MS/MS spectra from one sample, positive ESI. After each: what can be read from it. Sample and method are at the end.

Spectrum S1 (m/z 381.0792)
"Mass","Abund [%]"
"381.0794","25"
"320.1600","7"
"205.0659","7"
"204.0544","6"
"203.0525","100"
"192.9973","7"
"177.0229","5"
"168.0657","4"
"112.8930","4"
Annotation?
Tentative composition C15H18NaO10+. A better scan would help confirm this. Estimated probability 0.76. It comes off at 0.3 min.
Peak formulas, by exact mass: 192.9973: C5H5O8+; 381.0794: C15H18NaO10+ (precursor)

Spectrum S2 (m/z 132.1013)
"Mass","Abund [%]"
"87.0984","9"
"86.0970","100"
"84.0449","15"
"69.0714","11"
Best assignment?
[M+H]+ of C6H13NO2; a weak lead is Leucine, CC(C)CC(N)C(=O)O or something close to it. Estimated probability 0.63. It comes off at 0.4 min.
Peak formulas, by exact mass: 69.0714: C5H9+; 84.0449: C4H6NO+; 86.0970: C5H12N+
Ranked candidates for C6H13NO2 [M+H]+: 63% Leucine, CC(C)CC(N)C(=O)O; 5% Isoleucine, CCC(C)C(N)C(=O)O; 32% not listed

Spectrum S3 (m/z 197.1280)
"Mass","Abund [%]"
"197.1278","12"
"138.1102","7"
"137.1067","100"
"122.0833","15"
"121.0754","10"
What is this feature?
Tentative composition C10H17N2O2+. Estimated probability 0.73. It comes off at 0.4 min.
Peak formulas, by exact mass: 121.0754: C7H9N2+; 137.1067: C8H13N2+; 197.1278: C10H17N2O2+ (precursor)

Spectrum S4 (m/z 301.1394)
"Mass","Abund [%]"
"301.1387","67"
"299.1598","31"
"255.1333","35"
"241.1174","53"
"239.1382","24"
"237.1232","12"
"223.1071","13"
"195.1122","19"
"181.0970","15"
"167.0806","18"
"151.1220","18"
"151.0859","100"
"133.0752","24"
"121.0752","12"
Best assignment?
Tentative composition C13H21N2O6+. Estimated probability 0.89. It comes off at 0.4 min.
Peak formulas, by exact mass: 121.0752: C7H9N2+; 133.0752: C8H9N2+; 151.0859: C8H11N2O+; 151.1220: C9H15N2+; 167.0806: C8H11N2O2+; 181.0970: C9H13N2O2+; 195.1122: C10H15N2O2+; 223.1071: C11H15N2O3+; 237.1232: C12H17N2O3+; 239.1382: C12H19N2O3+; 241.1174: C11H17N2O4+; 255.1333: C12H19N2O4+; 301.1387: C13H21N2O6+ (precursor)

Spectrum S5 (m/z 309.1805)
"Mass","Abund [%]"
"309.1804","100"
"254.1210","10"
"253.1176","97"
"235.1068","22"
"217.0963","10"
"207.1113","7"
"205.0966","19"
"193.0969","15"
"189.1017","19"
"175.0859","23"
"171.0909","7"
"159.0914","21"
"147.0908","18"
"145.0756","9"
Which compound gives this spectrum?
Likely calcium adduct ion: CaC15H29N2O2+. Estimated probability 0.54. It comes off at 0.5 min.

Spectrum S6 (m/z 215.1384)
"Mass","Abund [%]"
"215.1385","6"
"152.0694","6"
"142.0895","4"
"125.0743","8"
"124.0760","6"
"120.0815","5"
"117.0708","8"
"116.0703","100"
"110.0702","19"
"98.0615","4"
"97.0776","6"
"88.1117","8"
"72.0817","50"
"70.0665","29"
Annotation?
Likely Valylproline, CC(C)C(N)C(=O)N1CCCC1C(=O)O or a close isomer (C10H18N2O3, [M+H]+). Estimated probability 0.74. It comes off at 0.5 min.
Peak formulas, by exact mass: 70.0665: C4H8N+; 72.0817: C4H10N+; 88.1117: C5H14N+; 97.0776: C5H9N2+; 98.0615: C5H8NO+; 116.0703: C5H10NO2+; 120.0815: C8H10N+; 124.0760: C7H10NO+; 152.0694: C8H10NO2+; 215.1385: C10H19N2O3+ (precursor)
Ranked candidates for C10H18N2O3 [M+H]+: 74% Valylproline, CC(C)C(N)C(=O)N1CCCC1C(=O)O; 26% not listed

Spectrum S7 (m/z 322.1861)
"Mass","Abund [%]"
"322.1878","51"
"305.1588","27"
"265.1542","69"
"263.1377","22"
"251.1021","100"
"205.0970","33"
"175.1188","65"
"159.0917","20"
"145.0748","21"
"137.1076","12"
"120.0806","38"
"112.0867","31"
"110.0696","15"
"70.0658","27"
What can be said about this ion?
[M+H]+ of C15H23N5O3; a weak lead is N=C(N)NCCCC(NC(=O)C(N)Cc1ccccc1)C(=O)O or something close to it. Estimated probability 0.58. It comes off at 0.5 min.
Peak formulas, by exact mass: 70.0658: C4H8N+; 110.0696: C5H8N3+; 112.0867: C5H10N3+; 120.0806: C8H10N+; 137.1076: C8H13N2+; 145.0748: C9H9N2+; 159.0917: C10H11N2+; 175.1188: C6H15N4O2+; 205.0970: C11H13N2O2+; 263.1377: C14H19N2O3+; 265.1542: C14H21N2O3+; 305.1588: C15H21N4O3+; 322.1878: C15H24N5O3+ (precursor)
Ranked candidates for C15H23N5O3 [M+H]+: 38% N=C(N)NCCCC(NC(=O)C(N)Cc1ccccc1)C(=O)O; 62% not listed

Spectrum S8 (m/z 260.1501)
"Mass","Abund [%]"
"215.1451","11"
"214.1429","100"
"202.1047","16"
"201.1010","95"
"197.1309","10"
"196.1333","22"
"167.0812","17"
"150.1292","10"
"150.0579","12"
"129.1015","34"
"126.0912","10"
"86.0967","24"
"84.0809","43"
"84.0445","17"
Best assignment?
Tentative composition C12H22NO5+. Estimated probability 0.79. It comes off at 0.5 min.
Peak formulas, by exact mass: 84.0445: C4H6NO+; 84.0809: C5H10N+; 86.0967: C5H12N+; 126.0912: C7H12NO+; 196.1333: C11H18NO2+; 214.1429: C11H20NO3+

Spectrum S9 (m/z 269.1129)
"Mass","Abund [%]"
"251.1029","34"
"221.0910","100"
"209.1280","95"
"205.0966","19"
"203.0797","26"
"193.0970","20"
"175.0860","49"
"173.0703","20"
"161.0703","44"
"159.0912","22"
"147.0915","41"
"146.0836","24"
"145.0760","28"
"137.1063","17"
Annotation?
Likely formula C12H16N2O5 ([M+H]+, ion C12H17N2O5+). Estimated probability 0.77. It comes off at 0.6 min.
Peak formulas, by exact mass: 137.1063: C8H13N2+; 145.0760: C9H9N2+; 147.0915: C9H11N2+; 159.0912: C10H11N2+; 161.0703: C9H9N2O+; 173.0703: C10H9N2O+; 175.0860: C10H11N2O+; 193.0970: C10H13N2O2+; 203.0797: C11H11N2O2+; 205.0966: C11H13N2O2+; 221.0910: C11H13N2O3+; 251.1029: C12H15N2O4+

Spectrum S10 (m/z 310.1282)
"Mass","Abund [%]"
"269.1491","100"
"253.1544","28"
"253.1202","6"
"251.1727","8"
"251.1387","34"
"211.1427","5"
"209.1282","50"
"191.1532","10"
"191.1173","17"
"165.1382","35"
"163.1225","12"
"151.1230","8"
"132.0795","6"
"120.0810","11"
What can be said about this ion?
Tentative composition C15H20NO6+. A better scan would help confirm this. Much of the strong signal is not assigned to this ion. It comes off at 0.6 min.

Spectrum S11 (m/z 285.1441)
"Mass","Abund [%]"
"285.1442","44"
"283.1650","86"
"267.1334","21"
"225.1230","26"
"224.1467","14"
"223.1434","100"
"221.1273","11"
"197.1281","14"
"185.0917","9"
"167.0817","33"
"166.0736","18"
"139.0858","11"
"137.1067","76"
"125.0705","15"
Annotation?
Tentative composition C13H21N2O5+. Estimated probability 0.53. It comes off at 0.6 min.
Peak formulas, by exact mass: 125.0705: C6H9N2O+; 137.1067: C8H13N2+; 139.0858: C7H11N2O+; 167.0817: C8H11N2O2+; 185.0917: C8H13N2O3+; 197.1281: C10H17N2O2+; 221.1273: C12H17N2O2+; 223.1434: C12H19N2O2+; 225.1230: C11H17N2O3+; 267.1334: C13H19N2O4+; 285.1442: C13H21N2O5+ (precursor)

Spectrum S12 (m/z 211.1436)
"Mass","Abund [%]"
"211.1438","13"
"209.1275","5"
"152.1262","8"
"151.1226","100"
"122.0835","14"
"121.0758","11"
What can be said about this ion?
Likely formula C11H18N2O2 ([M+H]+, ion C11H19N2O2+). Estimated probability 0.81. It comes off at 0.6 min.
Peak formulas, by exact mass: 121.0758: C7H9N2+; 151.1226: C9H15N2+; 211.1438: C11H19N2O2+ (precursor)

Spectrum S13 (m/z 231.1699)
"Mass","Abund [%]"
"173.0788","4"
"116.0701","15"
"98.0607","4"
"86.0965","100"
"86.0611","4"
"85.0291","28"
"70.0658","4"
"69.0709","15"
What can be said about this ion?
Likely formula C11H22N2O3 ([M+H]+, ion C11H23N2O3+). Estimated probability 0.92. It comes off at 0.8 min.
Peak formulas, by exact mass: 69.0709: C5H9+; 85.0291: C4H5O2+; 86.0965: C5H12N+; 98.0607: C5H8NO+; 116.0701: C5H10NO2+
Ranked candidates for C11H22N2O3 [M+H]+: 11% H-Ile-Val-OH, CCC(C)C(N)C(=O)NC(C(=O)O)C(C)C; 5% Leucylvaline, CC(C)CC(N)C(=O)NC(C(=O)O)C(C)C; 84% not listed

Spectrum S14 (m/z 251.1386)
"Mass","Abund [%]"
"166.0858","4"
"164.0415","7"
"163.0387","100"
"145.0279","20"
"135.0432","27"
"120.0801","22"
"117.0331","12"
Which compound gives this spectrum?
Likely Caffeoyl putrescin, NCCCCNC(=O)C=Cc1ccc(O)c(O)c1 (C13H18N2O3, [M+H]+). Estimated probability 0.87. It comes off at 0.8 min.
Peak formulas, by exact mass: 117.0331: C8H5O+; 120.0801: C8H10N+; 135.0432: C8H7O2+ from *C=Cc1ccc(O)c(O)c1; 163.0387: C9H7O3+ caffeoyl acylium
Ranked candidates for C13H18N2O3 [M+H]+: 87% Caffeoyl putrescin, NCCCCNC(=O)C=Cc1ccc(O)c(O)c1; 13% not listed

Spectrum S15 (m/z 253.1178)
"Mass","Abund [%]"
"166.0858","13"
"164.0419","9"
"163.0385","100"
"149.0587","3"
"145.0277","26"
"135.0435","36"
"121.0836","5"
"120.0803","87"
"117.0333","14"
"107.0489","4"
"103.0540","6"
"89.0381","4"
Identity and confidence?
Likely Ser-phe, NC(CO)C(=O)NC(Cc1ccccc1)C(=O)O or a close isomer (C12H16N2O4, [M+H]+). Likely class: Carboxylic acids and derivatives. Estimated probability 0.81. It comes off at 0.8 min.
Peak formulas, by exact mass: 89.0381: C7H5+; 103.0540: C8H7+; 107.0489: C7H7O+; 117.0333: C8H5O+; 120.0803: C8H10N+; 135.0435: C8H7O2+; 145.0277: C9H5O2+; 163.0385: C9H7O3+; 166.0858: C9H12NO2+
Ranked candidates for C12H16N2O4 [M+H]+: 44% Ser-phe, NC(CO)C(=O)NC(Cc1ccccc1)C(=O)O; 56% not listed

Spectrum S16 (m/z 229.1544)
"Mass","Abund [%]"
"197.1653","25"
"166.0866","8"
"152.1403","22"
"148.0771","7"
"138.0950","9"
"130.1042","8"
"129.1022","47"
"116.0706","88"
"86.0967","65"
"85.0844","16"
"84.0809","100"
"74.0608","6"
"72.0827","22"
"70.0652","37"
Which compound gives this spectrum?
Likely formula C11H20N2O3 ([M+H]+, ion C11H21N2O3+). Estimated probability 0.71. It comes off at 0.9 min.
Peak formulas, by exact mass: 70.0652: C4H8N+; 74.0608: C3H8NO+; 84.0809: C5H10N+; 86.0967: C5H12N+; 116.0706: C5H10NO2+; 129.1022: C6H13N2O+; 166.0866: C9H12NO2+

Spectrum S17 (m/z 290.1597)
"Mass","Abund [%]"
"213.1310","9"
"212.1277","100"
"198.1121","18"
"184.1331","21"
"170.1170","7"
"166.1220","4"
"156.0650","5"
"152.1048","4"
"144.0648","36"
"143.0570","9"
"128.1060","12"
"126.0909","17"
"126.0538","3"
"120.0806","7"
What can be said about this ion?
Likely formula C13H23NO6 ([M+H]+, ion C13H24NO6+). Estimated probability 0.73. It comes off at 0.9 min.
Peak formulas, by exact mass: 120.0806: C8H10N+; 126.0909: C7H12NO+; 128.1060: C7H14NO+; 144.0648: C6H10NO3+; 156.0650: C7H10NO3+; 166.1220: C10H16NO+; 170.1170: C9H16NO2+; 184.1331: C10H18NO2+; 198.1121: C10H16NO3+; 212.1277: C11H18NO3+

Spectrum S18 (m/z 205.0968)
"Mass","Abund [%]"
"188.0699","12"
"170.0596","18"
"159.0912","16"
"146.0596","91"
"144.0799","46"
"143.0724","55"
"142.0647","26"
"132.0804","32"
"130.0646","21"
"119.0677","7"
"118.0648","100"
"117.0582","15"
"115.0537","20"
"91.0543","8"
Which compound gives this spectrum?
Likely Tryptophan, NC(Cc1c[nH]c2ccccc12)C(=O)O (C11H12N2O2, [M+H]+). Estimated probability 0.72. It comes off at 0.9 min.
Peak formulas, by exact mass: 91.0543: C7H7+; 115.0537: C9H7+; 118.0648: C8H8N+ from *c1c[nH]c2ccccc12; 130.0646: C9H8N+ indolylmethyl (quinolinium); 132.0804: C9H10N+ from *Cc1c[nH]c2ccccc12; 142.0647: C10H8N+; 144.0799: C10H10N+; 146.0596: C9H8NO+; 159.0912: C10H11N2+ tryptophan immonium; 170.0596: C11H8NO+; 188.0699: C11H10NO2+
Ranked candidates for C11H12N2O2 [M+H]+: 72% Tryptophan, NC(Cc1c[nH]c2ccccc12)C(=O)O; 28% not listed

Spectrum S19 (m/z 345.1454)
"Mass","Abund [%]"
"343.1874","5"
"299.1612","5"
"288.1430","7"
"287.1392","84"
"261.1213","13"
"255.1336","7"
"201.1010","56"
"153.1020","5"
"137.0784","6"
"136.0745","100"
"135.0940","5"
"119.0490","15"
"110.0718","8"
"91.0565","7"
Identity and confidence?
[M+H]+ of C18H20N2O5; a weak lead is Tyr-Tyr, NC(Cc1ccc(O)cc1)C(=O)NC(Cc1ccc(O)cc1)C(=O)O or something close to it. Estimated probability 0.58. It comes off at 1.0 min.
Peak formulas, by exact mass: 119.0490: C8H7O+; 136.0745: C8H10NO+; 153.1020: C8H13N2O+; 201.1010: C12H13N2O+; 261.1213: C14H17N2O3+; 287.1392: C16H19N2O3+
Ranked candidates for C18H20N2O5 [M+H]+: 45% Tyr-Tyr, NC(Cc1ccc(O)cc1)C(=O)NC(Cc1ccc(O)cc1)C(=O)O; 55% not listed

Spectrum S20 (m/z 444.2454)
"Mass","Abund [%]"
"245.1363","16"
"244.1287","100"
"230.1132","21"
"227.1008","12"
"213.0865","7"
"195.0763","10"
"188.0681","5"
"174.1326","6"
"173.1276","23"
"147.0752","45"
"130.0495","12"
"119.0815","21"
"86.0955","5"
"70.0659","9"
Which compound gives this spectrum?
Tentative composition C19H34N5O7+. Estimated probability 0.57. It comes off at 1.0 min.
Peak formulas, by exact mass: 70.0659: C4H8N+; 86.0955: C5H12N+; 119.0815: C4H11N2O2+; 130.0495: C5H8NO3+; 147.0752: C5H11N2O3+; 173.1276: C8H17N2O2+; 195.0763: C9H11N2O3+; 213.0865: C9H13N2O4+; 227.1008: C10H15N2O4+; 230.1132: C9H16N3O4+; 244.1287: C10H18N3O4+; 245.1363: C12H21O5+

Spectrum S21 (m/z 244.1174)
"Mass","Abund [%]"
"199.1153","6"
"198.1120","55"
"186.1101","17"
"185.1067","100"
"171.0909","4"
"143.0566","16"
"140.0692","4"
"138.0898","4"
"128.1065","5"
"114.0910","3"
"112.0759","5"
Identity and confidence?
Tentative composition C11H18NO5+. Much of the strong signal is not assigned to this ion. It comes off at 1.6 min.

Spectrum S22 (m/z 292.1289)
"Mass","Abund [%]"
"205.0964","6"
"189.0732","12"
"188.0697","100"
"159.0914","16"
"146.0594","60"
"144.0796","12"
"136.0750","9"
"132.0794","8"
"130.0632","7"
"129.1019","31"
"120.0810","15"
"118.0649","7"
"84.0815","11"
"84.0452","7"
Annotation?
[M+H]+ of C14H17N3O4; a weak lead is NC(CO)C(=O)NC(Cc1c[nH]c2ccccc12)C(=O)O or something close to it. Estimated probability 0.65. It comes off at 1.6 min.
Peak formulas, by exact mass: 84.0452: C4H6NO+; 84.0815: C5H10N+; 118.0649: C8H8N+; 120.0810: C8H10N+; 129.1019: C6H13N2O+; 130.0632: C9H8N+; 132.0794: C9H10N+; 136.0750: C8H10NO+; 144.0796: C10H10N+; 146.0594: C9H8NO+; 159.0914: C10H11N2+; 188.0697: C11H10NO2+; 205.0964: C11H13N2O2+
Ranked candidates for C14H17N3O4 [M+H]+: 65% NC(CO)C(=O)NC(Cc1c[nH]c2ccccc12)C(=O)O; 35% not listed

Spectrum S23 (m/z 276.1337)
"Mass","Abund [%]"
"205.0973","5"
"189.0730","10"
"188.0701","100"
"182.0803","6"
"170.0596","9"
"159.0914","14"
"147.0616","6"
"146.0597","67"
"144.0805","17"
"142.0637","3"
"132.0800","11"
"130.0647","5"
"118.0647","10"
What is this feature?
Likely Alanyl-tryptophan, CC(N)C(=O)NC(Cc1c[nH]c2ccccc12)C(=O)O or a close isomer (C14H17N3O3, [M+H]+). Estimated probability 0.71. It comes off at 1.7 min.
Peak formulas, by exact mass: 118.0647: C8H8N+; 130.0647: C9H8N+; 132.0800: C9H10N+; 144.0805: C10H10N+; 146.0597: C9H8NO+; 159.0914: C10H11N2+; 170.0596: C11H8NO+; 182.0803: C9H12NO3+; 188.0701: C11H10NO2+; 205.0973: C11H13N2O2+
Ranked candidates for C14H17N3O3 [M+H]+: 71% Alanyl-tryptophan, CC(N)C(=O)NC(Cc1c[nH]c2ccccc12)C(=O)O; 29% not listed

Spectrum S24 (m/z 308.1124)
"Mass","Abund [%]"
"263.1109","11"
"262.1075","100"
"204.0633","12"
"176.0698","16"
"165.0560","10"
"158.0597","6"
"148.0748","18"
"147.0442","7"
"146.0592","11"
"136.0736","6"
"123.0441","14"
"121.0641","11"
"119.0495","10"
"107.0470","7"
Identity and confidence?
Tentative composition C15H18NO6+. Estimated probability 0.76. It comes off at 1.9 min.
Peak formulas, by exact mass: 107.0470: C7H7O+; 119.0495: C8H7O+; 121.0641: C8H9O+; 123.0441: C7H7O2+; 136.0736: C8H10NO+; 146.0592: C9H8NO+; 147.0442: C9H7O2+; 148.0748: C9H10NO+; 158.0597: C10H8NO+; 176.0698: C10H10NO2+; 204.0633: C11H10NO3+; 262.1075: C14H16NO4+

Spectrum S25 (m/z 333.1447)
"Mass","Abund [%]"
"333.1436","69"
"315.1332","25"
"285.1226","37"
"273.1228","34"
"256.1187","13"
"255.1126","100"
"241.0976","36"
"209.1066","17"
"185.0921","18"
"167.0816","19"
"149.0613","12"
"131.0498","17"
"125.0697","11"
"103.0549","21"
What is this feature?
Tentative composition C17H21N2O5+. Estimated probability 0.55. It comes off at 2.0 min.
Peak formulas, by exact mass: 103.0549: C8H7+; 125.0697: C6H9N2O+; 131.0498: C9H7O+; 167.0816: C8H11N2O2+; 185.0921: C8H13N2O3+; 209.1066: C14H13N2+; 241.0976: C14H13N2O2+; 255.1126: C15H15N2O2+; 273.1228: C15H17N2O3+; 285.1226: C16H17N2O3+; 315.1332: C17H19N2O4+; 333.1436: C17H21N2O5+ (precursor)

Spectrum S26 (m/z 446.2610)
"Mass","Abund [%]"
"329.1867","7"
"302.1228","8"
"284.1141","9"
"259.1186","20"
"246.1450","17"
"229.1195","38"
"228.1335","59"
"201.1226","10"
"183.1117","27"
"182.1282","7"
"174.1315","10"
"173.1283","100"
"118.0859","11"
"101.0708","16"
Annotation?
Likely formula C19H35N5O7 ([M+H]+, ion C19H36N5O7+). Estimated probability 0.87. It comes off at 2.0 min.
Peak formulas, by exact mass: 101.0708: C4H9N2O+; 118.0859: C5H12NO2+; 173.1283: C8H17N2O2+; 182.1282: C9H16N3O+; 183.1117: C9H15N2O2+; 201.1226: C9H17N2O3+; 228.1335: C10H18N3O3+; 246.1450: C10H20N3O4+; 259.1186: C12H19O6+; 302.1228: C13H20NO7+

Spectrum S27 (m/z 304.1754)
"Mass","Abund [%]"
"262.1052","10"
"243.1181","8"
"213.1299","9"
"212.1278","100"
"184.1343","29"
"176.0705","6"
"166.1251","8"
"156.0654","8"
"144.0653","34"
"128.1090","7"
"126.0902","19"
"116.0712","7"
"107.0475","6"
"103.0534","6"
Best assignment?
Tentative composition C14H26NO6+. Estimated probability 0.59. It comes off at 2.1 min.
Peak formulas, by exact mass: 103.0534: C8H7+; 107.0475: C7H7O+; 116.0712: C5H10NO2+; 126.0902: C7H12NO+; 144.0653: C6H10NO3+; 156.0654: C7H10NO3+; 184.1343: C10H18NO2+; 212.1278: C11H18NO3+

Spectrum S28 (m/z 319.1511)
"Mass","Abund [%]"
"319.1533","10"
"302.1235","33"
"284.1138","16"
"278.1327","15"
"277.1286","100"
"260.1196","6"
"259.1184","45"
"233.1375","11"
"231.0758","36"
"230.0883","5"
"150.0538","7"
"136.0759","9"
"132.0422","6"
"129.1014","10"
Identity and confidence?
Tentative composition C14H19N6O3+. Estimated probability 0.77. It comes off at 2.1 min.
Peak formulas, by exact mass: 129.1014: C6H13N2O+; 136.0759: C8H10NO+; 150.0538: C8H8NO2+; 231.0758: C12H11N2O3+; 259.1184: C13H15N4O2+; 277.1286: C13H17N4O3+; 284.1138: C14H14N5O2+; 302.1235: C14H16N5O3+

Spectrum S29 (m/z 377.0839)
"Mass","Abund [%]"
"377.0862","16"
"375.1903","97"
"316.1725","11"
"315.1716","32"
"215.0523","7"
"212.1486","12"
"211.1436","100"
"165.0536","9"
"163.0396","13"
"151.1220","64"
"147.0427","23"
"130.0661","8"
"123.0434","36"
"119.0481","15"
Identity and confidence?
Ion formula C16H18NaO9+; adduct and structure open. This ion alone may not settle the call. Much of the strong signal is not assigned to this ion. It comes off at 2.2 min.

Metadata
Source given for the study: food metagenome
Instrument: maXis
Material: White_potato_from_fresh_mashed_made_with_milk
Method: C18 RP-UHPLC, positive mode LC-MS/MS, Bruker maXis Impact
Extract: ethanol
Food description: potato puree
Title: GFOP - Food - Plate22 grain complex
